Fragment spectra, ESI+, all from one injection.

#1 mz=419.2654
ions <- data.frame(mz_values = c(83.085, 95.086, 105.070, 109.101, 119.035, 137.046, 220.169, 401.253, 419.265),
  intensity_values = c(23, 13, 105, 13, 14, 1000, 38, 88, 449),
  annotation = c(NA, NA, "C8H9+", NA, NA, "C5H5N4O+", NA, "C22H33N4O3+ loss of H2O", "C22H35N4O4+ (precursor)"))
Assignment: Likely formula C22H34N4O4 ([M+H]+, ion C22H35N4O4+). A better scan would help confirm this. Estimated probability 0.70. Retention time: 618 s.
Chance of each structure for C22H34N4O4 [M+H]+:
CC(C)(C)OC(=O)CC(CCCC1CCCCC1)C1N=C(c2ncccn2)N(O)O1 (24%)
CC(C)(C)OC(=O)CC(CCCC1CCCCC1)C1N=C(c2cncnc2)N(O)O1 (9%)
something else (67%)

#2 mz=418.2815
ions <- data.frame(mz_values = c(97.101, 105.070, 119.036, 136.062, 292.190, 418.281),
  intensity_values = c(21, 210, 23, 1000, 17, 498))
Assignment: Fragments with one fitting formula: 136.062 C5H6N5+, 105.070 C8H9+. Possible markers: 136.062 (protonated adenine). Candidate ion formulas, none certain: C22H36N5O3+, score 0.35. Retention time: 633 s.

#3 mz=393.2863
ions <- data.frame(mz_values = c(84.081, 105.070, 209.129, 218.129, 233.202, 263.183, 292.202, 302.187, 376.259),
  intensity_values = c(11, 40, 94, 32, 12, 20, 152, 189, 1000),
  annotation = c(NA, NA, "C11H17N2O2+", NA, NA, NA, "C16H26N3O2+", "C19H26O3+•", "C21H34N3O3+ loss of NH3"))
Assignment: [M+NH4]+ of C21H33N3O3; best candidate, uncertain: CC(C)(C)C(=O)Nc1cc(NC(=O)C(C)(C)C)cc(NC(=O)C(C)(C)C)c1. Likely class: Benzene and substituted derivatives. Estimated probability 0.64. Retention time: 631 s.
Chance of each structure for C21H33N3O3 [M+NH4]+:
CC(C)(C)C(=O)Nc1cc(NC(=O)C(C)(C)C)cc(NC(=O)C(C)(C)C)c1 (64%)
N-[3,5-bis(2-methylbutanoylamino)phenyl]-2-methylbutanamide, CCC(C)C(=O)Nc1cc(NC(=O)C(C)CC)cc(NC(=O)C(C)CC)c1 (5%)
something else (31%)

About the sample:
Species: Pseudoalteromonas
Acquired on: impact II
Study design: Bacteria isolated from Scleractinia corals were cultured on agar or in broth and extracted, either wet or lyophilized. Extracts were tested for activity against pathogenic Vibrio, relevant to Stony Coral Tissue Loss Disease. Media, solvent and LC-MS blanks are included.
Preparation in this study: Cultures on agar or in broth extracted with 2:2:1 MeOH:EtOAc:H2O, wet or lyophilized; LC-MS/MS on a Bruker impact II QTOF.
Extract: Wet
Strain: DL2-H3
Medium: agar
Title: Bacterial Isolates from Scleractinia Coral
